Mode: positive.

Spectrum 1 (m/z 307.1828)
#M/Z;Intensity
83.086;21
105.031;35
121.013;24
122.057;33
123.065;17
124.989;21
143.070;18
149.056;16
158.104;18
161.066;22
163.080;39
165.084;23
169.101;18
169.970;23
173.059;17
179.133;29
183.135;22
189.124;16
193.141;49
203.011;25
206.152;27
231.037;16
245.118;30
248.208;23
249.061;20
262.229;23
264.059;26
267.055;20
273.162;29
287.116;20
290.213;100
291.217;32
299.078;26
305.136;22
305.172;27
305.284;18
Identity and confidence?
Small ions: 83.086 C6H11+. It comes off at 3.6 min.

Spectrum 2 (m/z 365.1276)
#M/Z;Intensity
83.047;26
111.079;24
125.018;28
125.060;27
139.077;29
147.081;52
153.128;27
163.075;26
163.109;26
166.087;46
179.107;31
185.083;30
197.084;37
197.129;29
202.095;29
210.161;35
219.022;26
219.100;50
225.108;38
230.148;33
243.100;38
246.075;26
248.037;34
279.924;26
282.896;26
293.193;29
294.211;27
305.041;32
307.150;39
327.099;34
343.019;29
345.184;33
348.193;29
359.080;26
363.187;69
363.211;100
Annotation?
Small ions: 166.087 C9H12NO2+, 153.128 C10H17O+, 125.060 C7H9O2+. It comes off at 3.7 min.

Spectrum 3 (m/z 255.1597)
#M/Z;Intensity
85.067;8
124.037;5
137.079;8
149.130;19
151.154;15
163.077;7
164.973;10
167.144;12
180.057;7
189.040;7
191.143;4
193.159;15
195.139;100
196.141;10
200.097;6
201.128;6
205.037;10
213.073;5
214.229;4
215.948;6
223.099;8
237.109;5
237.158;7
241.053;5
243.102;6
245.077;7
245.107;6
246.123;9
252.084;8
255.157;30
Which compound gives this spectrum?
Ion formula C14H23O4+; adduct and structure open. A better scan would help confirm this. Confidence 0.92. It comes off at 4.3 min.
Peak assignments: m/z 255.157 precursor | m/z 201.128 C14H17O+ | m/z 195.139 C12H19O2+ | m/z 193.159 C13H21O+ | m/z 191.143 C13H19O+

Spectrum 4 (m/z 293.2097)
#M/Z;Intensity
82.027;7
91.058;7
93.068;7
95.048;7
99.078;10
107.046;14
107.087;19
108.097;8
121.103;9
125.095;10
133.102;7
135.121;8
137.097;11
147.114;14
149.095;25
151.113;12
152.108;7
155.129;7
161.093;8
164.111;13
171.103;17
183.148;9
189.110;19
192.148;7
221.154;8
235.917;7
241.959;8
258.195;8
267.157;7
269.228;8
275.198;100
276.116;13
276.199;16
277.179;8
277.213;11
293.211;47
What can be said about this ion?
Ion formula C18H29O3+; adduct and structure open. A better scan would help confirm this. It comes off at 4.7 min.

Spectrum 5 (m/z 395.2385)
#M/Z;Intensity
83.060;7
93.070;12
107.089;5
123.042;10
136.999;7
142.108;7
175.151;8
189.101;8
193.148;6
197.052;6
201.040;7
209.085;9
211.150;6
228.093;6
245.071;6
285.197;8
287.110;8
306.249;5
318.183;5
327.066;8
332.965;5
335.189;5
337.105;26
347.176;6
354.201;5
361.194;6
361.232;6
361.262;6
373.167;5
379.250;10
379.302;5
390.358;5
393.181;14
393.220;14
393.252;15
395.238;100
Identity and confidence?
Small ions: 142.108 C5H12N5+, 93.070 C7H9+, 83.060 C4H7N2+. It comes off at 4.8 min.

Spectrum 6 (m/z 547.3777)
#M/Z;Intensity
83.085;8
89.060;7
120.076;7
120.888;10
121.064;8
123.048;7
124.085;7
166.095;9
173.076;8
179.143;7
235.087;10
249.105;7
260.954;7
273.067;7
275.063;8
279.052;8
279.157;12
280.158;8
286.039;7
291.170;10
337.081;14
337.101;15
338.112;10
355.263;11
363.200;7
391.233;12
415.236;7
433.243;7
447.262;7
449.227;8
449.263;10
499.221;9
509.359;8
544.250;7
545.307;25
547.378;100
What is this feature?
Small ions: 89.060 C4H9O2+, 83.085 C6H11+. Commonly read as 89.060 (polyethylene glycol unit), though other structures fit. It comes off at 4.8 min.

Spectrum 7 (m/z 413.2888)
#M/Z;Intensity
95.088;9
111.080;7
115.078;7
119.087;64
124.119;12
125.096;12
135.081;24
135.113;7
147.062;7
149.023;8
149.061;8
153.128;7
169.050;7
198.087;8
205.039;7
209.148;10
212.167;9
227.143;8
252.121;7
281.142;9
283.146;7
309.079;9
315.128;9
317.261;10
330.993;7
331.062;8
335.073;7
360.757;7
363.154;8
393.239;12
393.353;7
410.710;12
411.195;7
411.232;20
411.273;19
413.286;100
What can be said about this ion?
Small ions: 153.128 C10H17O+, 135.081 C9H11O+, 125.096 C8H13O+. It comes off at 5.0 min.

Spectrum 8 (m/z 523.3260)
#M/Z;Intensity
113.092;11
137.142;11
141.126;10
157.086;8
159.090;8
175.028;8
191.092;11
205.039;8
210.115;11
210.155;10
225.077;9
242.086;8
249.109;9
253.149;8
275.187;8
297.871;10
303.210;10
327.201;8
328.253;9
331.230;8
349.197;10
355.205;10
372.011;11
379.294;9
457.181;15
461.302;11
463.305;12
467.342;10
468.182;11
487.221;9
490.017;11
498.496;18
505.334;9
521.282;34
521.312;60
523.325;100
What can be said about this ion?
Mass differences fit C2H4O2 to 463.305. Small ions: 157.086 C8H13O3+. It comes off at 5.2 min.

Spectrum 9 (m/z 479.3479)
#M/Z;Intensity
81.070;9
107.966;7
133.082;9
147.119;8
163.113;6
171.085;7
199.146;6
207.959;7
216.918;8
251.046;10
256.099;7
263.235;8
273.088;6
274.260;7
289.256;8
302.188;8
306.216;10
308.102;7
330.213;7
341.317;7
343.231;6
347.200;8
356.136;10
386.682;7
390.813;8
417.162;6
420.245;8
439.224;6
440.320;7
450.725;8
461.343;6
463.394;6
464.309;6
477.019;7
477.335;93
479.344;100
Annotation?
Small ions: 81.070 C6H9+. It comes off at 7.2 min.

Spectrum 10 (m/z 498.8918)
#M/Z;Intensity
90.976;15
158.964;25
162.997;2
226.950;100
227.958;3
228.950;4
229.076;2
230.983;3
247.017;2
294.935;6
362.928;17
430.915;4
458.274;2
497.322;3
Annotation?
Likely inorganic or metal-containing ion. Confidence 0.80. It comes off at 10.2 min.

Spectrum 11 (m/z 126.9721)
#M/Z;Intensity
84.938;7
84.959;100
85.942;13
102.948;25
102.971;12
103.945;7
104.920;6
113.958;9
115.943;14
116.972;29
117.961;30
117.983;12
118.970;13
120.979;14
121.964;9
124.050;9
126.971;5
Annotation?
Likely inorganic or metal-containing ion. Confidence 0.80. It comes off at 11.2 min.

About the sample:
Source: Homo sapiens
Acquired on: maXis
This injection: material: feces
Title: Danone fermentation study
Tags: fecal, fermentation, fermented foods
